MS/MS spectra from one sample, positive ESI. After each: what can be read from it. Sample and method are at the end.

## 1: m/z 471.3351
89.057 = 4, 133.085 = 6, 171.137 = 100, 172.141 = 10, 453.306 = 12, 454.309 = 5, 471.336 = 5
Candidate ion formulas, none certain: C24H47N4O3S+, score 0.15. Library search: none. Retention 4.9 min.

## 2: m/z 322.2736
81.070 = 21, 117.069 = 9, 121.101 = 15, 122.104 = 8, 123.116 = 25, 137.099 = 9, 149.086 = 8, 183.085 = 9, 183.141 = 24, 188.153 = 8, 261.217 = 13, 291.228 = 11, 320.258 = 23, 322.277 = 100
Neutral losses: CH5N to 291.228. Low-mass fragments fit 123.116 C9H15+, 121.101 C9H13+, 117.069 C9H9+, 81.070 C6H9+. No formula scored well. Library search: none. Retention 4.9 min.

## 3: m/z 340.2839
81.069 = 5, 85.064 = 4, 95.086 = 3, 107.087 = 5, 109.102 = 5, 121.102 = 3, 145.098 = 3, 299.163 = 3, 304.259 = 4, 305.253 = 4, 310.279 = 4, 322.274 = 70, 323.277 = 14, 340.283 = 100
C20H38NO3+; most likely C20H37NO3 as [M+H]+. No structure assigned. Confidence 0.77. Retention 4.9 min.
Peaks:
  m/z 81.069 C6H9+
  m/z 85.064 C5H9O+
  m/z 95.086 C7H11+
  m/z 109.102 C8H13+
  m/z 322.274 C20H36NO2+ (H2O lost)
  m/z 340.283 C20H38NO3+ precursor

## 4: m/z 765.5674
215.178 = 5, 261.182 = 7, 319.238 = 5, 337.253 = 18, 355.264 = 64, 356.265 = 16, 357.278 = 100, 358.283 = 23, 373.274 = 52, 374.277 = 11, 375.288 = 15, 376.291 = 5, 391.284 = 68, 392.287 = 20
C48H77O7+; most likely C48H76O7 as [M+H]+. No structure assigned. Retention 5.0 min.

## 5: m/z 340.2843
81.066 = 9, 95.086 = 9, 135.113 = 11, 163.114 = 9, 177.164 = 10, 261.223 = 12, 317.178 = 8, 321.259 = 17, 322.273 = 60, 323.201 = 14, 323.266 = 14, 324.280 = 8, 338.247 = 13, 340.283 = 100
Composition C20H38NO3+; not identified further. Retention 5.0 min.

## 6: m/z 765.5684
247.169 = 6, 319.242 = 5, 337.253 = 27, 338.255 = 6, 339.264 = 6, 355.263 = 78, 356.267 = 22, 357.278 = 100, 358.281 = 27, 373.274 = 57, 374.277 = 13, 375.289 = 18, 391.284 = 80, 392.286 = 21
Best ion formula, uncertain: C48H77O7+. Confidence 0.76. Retention 5.0 min.
Peaks:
  m/z 247.169 C16H23O2+
  m/z 319.242 C24H31+
  m/z 339.264 C24H35O+
  m/z 355.263 C24H35O2+
  m/z 357.278 C24H37O2+
  m/z 373.274 C24H37O3+
  m/z 375.289 C24H39O3+
  m/z 391.284 C24H39O4+

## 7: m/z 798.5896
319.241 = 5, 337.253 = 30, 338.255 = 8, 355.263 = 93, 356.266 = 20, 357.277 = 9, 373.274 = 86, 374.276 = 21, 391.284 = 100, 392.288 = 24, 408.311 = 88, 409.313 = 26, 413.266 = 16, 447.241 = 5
Best ion formula, uncertain: C48H80NO8+. Another ion of the same compound would help confirm this. Confidence 0.84. Retention 5.0 min.
Peaks:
  m/z 319.241 C24H31+
  m/z 337.253 C24H33O+
  m/z 357.277 C24H37O2+
  m/z 373.274 C27H35N+•
  m/z 408.311 C24H42NO4+
  m/z 413.266 C26H37O4+

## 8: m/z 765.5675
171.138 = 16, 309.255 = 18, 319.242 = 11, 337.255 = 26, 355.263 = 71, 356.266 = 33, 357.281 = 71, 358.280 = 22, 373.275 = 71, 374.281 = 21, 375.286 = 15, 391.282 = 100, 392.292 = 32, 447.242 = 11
C48H77O7+; most likely C48H76O7 as [M+H]+. No structure assigned. Confidence 0.72. Retention 5.0 min.
Chance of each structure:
  CC(CCC(=O)OC1CCC2(C)C(C1)CC(O)C1C2CCC2(C)C(C(C)CCC(=O)O)CCC12)C1CCC2C3C(=O)CC4CC(O)CCC4(C)C3CCC12C as [M+H]+, p=0.26
  CC(CCC(=O)O)C1CCC2C3C(O)CC4CC(OC(=O)CCC(C)C5CCC6C7C(O)CC8CC(O)CCC8(C)C7CC(O)C56C)CCC4(C)C3CCC12C as [M+H-H2O]+, p=0.09
  CC(CCC(=O)OC1CCC2(C)C(CCC3C2CC(O)C2(C)C(C(C)CCC(=O)O)CCC32)C1)C1CCC2C3CCC4CC(O)CCC4(C)C3CC(=O)C12C as [M+H]+, p=0.04
  CC(CCC(=O)O)C1CCC2C3C(O)CC4CC(OC(=O)CCC(C)C5CCC6C7CCC8CC(O)CCC8(C)C7CC(=O)C56C)CCC4(C)C3CCC12C as [M+H]+ (in silico), p=0.03
  none of these, p=0.58
Peaks:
  m/z 171.138 C10H19O2+
  m/z 309.255 C23H33+
  m/z 337.255 C17H37O6+
  m/z 355.263 C24H35O2+
  m/z 375.286 C24H39O3+
  m/z 391.282 C24H39O4+
  m/z 392.292 C24H40O4+•

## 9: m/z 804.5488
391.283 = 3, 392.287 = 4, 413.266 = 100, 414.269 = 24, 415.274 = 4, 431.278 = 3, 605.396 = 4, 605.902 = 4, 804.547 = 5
Best ion formula, uncertain: C48H76NaO8+. What was isolated is the M+1 isotope of that ion. Confidence 0.71. Retention 5.0 min.

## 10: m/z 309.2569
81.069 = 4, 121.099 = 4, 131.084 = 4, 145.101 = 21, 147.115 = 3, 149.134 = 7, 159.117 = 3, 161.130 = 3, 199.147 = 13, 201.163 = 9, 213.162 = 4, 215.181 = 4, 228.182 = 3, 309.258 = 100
Best ion formula, uncertain: C23H33+. Possibly formed in the source. Confidence 0.85. Retention 5.0 min.
Peaks:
  m/z 81.069 C6H9+
  m/z 121.099 C9H13+ (C14H20 lost)
  m/z 131.084 C10H11+ (C13H22 lost)
  m/z 145.101 C11H13+ (C12H20 lost)
  m/z 147.115 C11H15+ (C12H18 lost)
  m/z 159.117 C12H15+ (C11H18 lost)
  m/z 199.147 C15H19+ (C8H14 lost)
  m/z 201.163 C15H21+ (C8H12 lost)
  m/z 213.162 C16H21+ (C7H12 lost)
  m/z 309.258 C23H33+ precursor

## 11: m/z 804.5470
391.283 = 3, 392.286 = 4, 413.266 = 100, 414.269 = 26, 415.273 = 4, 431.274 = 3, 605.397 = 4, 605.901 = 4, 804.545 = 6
Best ion formula, uncertain: C48H76NaO8+. What was isolated is the M+1 isotope of that ion. Confidence 0.90. Retention 5.1 min.

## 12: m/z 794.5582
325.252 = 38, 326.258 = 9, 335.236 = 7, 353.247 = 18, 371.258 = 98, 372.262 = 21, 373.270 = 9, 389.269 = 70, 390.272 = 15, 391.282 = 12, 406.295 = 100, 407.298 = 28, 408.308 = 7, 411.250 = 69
Best ion formula, uncertain: C48H76NO8+. Another ion of the same compound would help confirm this. Confidence 0.75. Retention 5.1 min.
Peaks:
  m/z 325.252 C23H33O+
  m/z 335.236 C24H31O+
  m/z 353.247 C24H33O2+
  m/z 373.270 C24H37O3+
  m/z 391.282 C24H39O4+
  m/z 406.295 C24H40NO4+
  m/z 408.308 C24H42NO4+
  m/z 411.250 C26H35O4+

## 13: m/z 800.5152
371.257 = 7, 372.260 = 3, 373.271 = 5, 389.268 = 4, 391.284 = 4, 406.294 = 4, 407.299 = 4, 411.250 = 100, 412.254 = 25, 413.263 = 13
Best ion formula, uncertain: C48H72NaO8+. What was isolated is the M+1 isotope of that ion. Confidence 0.88. Retention 5.1 min.

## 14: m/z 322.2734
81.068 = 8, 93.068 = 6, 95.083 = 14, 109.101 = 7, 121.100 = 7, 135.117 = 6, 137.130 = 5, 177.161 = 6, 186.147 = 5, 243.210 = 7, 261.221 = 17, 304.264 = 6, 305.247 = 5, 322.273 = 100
A weak lead: NAE 18:3, C20H35NO2, [M+H]+. Confidence 0.54. Retention 5.1 min.
Peaks:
  m/z 109.101 C8H13+
  m/z 121.100 C9H13+
  m/z 135.117 C10H15+ (C10H21NO2 lost)
  m/z 186.147 C10H20NO2+ (C10H16 lost)
  m/z 243.210 C18H27+ (C2H9NO2 lost)
  m/z 261.221 C18H29O+ (C2H7NO lost)
  m/z 305.247 C20H33O2+ (NH3 lost)
  m/z 322.273 C20H36NO2+ precursor

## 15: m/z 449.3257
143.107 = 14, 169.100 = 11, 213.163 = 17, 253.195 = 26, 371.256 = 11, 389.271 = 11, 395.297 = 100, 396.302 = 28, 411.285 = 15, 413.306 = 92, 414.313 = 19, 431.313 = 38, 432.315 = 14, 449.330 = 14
Composition C27H45O5+; not identified further. Retention 5.1 min.

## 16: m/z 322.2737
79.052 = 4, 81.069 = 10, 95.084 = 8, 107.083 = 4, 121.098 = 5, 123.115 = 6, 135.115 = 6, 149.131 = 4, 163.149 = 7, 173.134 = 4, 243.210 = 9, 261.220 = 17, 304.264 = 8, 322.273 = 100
Probably NAE 18:3, C20H35NO2, as [M+H]+. This scan alone may not settle the call. Confidence 0.74. Retention 5.2 min.
Peaks:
  m/z 81.069 C6H9+
  m/z 95.084 C7H11+
  m/z 135.115 C10H15+ (C10H21NO2 lost)
  m/z 149.131 C11H17+ (C9H19NO2 lost)
  m/z 243.210 C18H27+ (C2H9NO2 lost)
  m/z 261.220 C18H29O+ (C2H7NO lost)
  m/z 322.273 C20H36NO2+ precursor

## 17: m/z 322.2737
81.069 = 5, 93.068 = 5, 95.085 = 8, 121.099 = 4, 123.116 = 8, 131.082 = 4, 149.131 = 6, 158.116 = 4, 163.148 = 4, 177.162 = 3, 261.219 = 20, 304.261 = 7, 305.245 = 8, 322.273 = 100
Probably NAE 18:3, C20H35NO2, as [M+H]+. Confidence 0.79. Retention 5.2 min.
Peaks:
  m/z 81.069 C6H9+
  m/z 93.068 C7H9+
  m/z 95.085 C7H11+
  m/z 123.116 C9H15+ (C11H21NO2 lost)
  m/z 149.131 C11H17+ (C9H19NO2 lost)
  m/z 158.116 C8H16NO2+ (C12H20 lost)
  m/z 163.148 C12H19+ (C8H17NO2 lost)
  m/z 177.162 C13H21+ (C7H15NO2 lost)
  m/z 261.219 C18H29O+ (C2H7NO lost)
  m/z 304.261 C20H34NO+ (H2O lost)
  m/z 305.245 C20H33O2+ (NH3 lost)
  m/z 322.273 C20H36NO2+ precursor

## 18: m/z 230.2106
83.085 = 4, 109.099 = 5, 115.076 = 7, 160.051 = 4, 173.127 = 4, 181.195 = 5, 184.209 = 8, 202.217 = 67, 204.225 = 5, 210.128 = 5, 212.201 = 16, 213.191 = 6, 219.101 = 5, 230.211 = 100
C13H28NO2+; most likely C13H27NO2 as [M+H]+. No structure assigned. This scan alone may not settle the call. Confidence 0.88. Retention 5.2 min.
Peaks:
  m/z 83.085 C6H11+ (C7H17NO2 lost)
  m/z 202.217 C12H28NO+ (CO lost)
  m/z 212.201 C13H26NO+ (H2O lost)
  m/z 230.211 C13H28NO2+ precursor

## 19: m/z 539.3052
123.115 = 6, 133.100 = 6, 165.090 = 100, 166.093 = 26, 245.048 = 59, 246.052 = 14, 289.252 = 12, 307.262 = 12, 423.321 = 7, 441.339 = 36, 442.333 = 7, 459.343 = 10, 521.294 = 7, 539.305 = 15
Neutral losses: SO3 to 459.343. Low-mass fragments fit 133.100 C10H13+. No formula scored well. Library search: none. Retention 5.2 min.

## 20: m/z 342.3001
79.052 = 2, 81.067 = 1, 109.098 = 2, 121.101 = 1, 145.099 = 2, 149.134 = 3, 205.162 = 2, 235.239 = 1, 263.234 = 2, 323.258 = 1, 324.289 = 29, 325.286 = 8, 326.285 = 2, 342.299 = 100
C20H40NO3+; most likely C20H39NO3 as [M+H]+. No structure assigned. Confidence 0.75. Retention 5.2 min.
Peaks:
  m/z 121.101 C9H13+
  m/z 235.239 C17H31+ (C3H9NO3 lost)
  m/z 263.234 C18H31O+ (C2H9NO2 lost)
  m/z 324.289 C20H38NO2+ (H2O lost)
  m/z 342.299 C20H40NO3+ precursor

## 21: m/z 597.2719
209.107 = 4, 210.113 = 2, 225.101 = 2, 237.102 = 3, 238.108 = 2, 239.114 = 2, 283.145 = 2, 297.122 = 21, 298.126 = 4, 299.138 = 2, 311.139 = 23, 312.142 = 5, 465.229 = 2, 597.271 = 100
C34H37N4O6+; most likely C34H36N4O6 as [M+H]+. No structure assigned. Likely class: Tetrapyrroles and derivatives. Confidence 0.88. Retention 5.2 min.
Chance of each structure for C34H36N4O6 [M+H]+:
  C=CC1=C(C)C(C=c2[nH]c(=Cc3[nH]c(C=C4NC(=O)C(C)=C4C=C)c(C)c3CCC(=O)O)c(CCC(=O)OC)c2C)=NC1=O (in silico), p=0.05
  C=CC1=C(C)C(C=c2[nH]c(=Cc3[nH]c(C=C4NC(=O)C(C)=C4C=C)c(C)c3CCC(=O)OC)c(CCC(=O)O)c2C)=NC1=O (in silico), p=0.05
  none of these, p=0.90
Peaks:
  m/z 209.107 C14H13N2+
  m/z 225.101 C14H13N2O+
  m/z 237.102 C15H13N2O+
  m/z 283.145 C22H19+
  m/z 297.122 C17H17N2O3+
  m/z 299.138 C17H19N2O3+
  m/z 597.271 C34H37N4O6+ precursor

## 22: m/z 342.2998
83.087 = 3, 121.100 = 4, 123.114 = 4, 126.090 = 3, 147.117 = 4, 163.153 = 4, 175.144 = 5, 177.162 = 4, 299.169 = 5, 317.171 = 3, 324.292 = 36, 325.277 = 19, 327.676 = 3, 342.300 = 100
Best ion formula, uncertain: C20H40NO3+. Retention 5.2 min.

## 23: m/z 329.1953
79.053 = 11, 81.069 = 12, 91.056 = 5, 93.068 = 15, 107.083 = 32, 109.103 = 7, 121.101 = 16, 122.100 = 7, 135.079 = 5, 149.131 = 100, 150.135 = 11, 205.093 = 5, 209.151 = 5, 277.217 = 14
C17H29O6+; most likely C17H28O6 as [M+H]+. No structure assigned. Confidence 0.85. Retention 5.2 min.
Peaks:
  m/z 79.053 C6H7+
  m/z 81.069 C6H9+
  m/z 93.068 C7H9+
  m/z 121.101 C9H13+
  m/z 135.079 C9H11O+ (C8H18O5 lost)
  m/z 149.131 C11H17+ (C6H12O6 lost)
  m/z 209.151 C13H21O2+ (C4H8O4 lost)

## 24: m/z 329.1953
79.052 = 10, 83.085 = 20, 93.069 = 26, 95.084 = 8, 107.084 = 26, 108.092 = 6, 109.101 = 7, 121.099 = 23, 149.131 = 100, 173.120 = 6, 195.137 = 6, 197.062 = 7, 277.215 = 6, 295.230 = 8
Best ion formula, uncertain: C17H29O6+. Confidence 0.57. Retention 5.2 min.
Chance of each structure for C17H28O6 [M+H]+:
  2-(1-adamantylmethoxy)-6-(hydroxymethyl)oxane-3,4,5-triol, OCC1OC(OCC23CC4CC(CC(C4)C2)C3)C(O)C(O)C1O, p=0.14
  none of these, p=0.86
Peaks:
  m/z 83.085 C6H11+
  m/z 93.069 C7H9+
  m/z 95.084 C7H11+
  m/z 107.084 C8H11+
  m/z 109.101 C8H13+
  m/z 149.131 C11H17+ (C6H12O6 lost)
  m/z 195.137 C12H19O2+ (C5H10O4 lost)

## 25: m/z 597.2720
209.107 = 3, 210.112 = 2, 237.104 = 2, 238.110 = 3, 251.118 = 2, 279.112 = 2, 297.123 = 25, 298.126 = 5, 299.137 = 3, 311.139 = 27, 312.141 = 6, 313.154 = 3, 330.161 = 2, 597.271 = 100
C34H37N4O6+; most likely C34H36N4O6 as [M+H]+. No structure assigned. Likely class: Tetrapyrroles and derivatives. Confidence 0.90. Retention 5.3 min.
Chance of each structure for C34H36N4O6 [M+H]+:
  C=CC1=C(C)C(C=c2[nH]c(=Cc3[nH]c(C=C4NC(=O)C(C)=C4C=C)c(C)c3CCC(=O)O)c(CCC(=O)OC)c2C)=NC1=O (in silico), p=0.05
  C=CC1=C(C)C(C=c2[nH]c(=Cc3[nH]c(C=C4NC(=O)C(C)=C4C=C)c(C)c3CCC(=O)OC)c(CCC(=O)O)c2C)=NC1=O (in silico), p=0.05
  none of these, p=0.90
Peaks:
  m/z 209.107 C14H13N2+
  m/z 210.112 C11H16NO3+
  m/z 238.110 C15H14N2O+•
  m/z 279.112 C17H15N2O2+
  m/z 299.137 C17H19N2O3+
  m/z 313.154 C18H21N2O3+
  m/z 597.271 C34H37N4O6+ precursor

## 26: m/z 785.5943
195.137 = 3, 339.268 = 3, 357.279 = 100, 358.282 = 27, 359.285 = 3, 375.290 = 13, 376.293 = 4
Composition C48H81O8+; not identified further. Retention 5.3 min.

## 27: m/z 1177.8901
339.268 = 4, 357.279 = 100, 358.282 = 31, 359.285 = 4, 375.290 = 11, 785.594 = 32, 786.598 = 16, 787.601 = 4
Best ion formula, uncertain: C71H122N2O9P+. This scan alone may not settle the call. Confidence 0.74. Retention 5.3 min.
Peaks:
  m/z 339.268 C24H35O+

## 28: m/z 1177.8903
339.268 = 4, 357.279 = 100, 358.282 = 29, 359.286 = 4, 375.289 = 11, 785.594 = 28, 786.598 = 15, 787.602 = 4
Best ion formula, uncertain: C71H122N2O9P+. This scan alone may not settle the call. Confidence 0.75. Retention 5.3 min.
Peaks:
  m/z 357.279 C24H37O2+

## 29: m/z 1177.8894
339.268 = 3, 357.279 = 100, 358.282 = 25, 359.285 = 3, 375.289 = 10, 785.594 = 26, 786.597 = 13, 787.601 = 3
Best ion formula, uncertain: C71H122N2O9P+. This scan alone may not settle the call. Confidence 0.77. Retention 5.3 min.
Peaks:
  m/z 357.279 C24H37O2+

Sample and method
Organism or sample type: Homo sapiens
Acquired on: maXis impact HD
Extract: 90% ethanol-water
Material: stool (fecal swab)
Method: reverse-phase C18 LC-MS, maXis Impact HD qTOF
Title: American Gut Phase 1 - Metabolomics
Keywords: human, stool, fecal, metabolome
